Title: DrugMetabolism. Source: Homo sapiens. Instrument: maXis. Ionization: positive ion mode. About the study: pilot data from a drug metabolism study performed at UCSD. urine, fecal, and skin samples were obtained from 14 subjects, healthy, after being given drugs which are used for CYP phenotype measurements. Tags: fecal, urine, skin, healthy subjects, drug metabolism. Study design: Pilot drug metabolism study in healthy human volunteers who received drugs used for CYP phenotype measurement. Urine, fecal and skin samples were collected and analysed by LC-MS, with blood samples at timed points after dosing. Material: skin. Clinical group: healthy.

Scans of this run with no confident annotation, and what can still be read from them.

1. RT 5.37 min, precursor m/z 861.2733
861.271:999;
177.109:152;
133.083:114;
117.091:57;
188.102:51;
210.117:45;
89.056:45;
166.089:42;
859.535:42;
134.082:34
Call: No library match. No confident formula. Fragments with one fitting formula: 117.091 C6H13O2+.

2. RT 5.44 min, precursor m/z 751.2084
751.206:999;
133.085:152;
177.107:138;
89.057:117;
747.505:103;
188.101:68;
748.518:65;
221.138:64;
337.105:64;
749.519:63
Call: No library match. No confident formula.

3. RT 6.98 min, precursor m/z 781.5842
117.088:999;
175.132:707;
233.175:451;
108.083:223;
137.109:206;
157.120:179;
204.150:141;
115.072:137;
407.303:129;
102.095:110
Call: Best ion formula, uncertain: C45H81O10+.
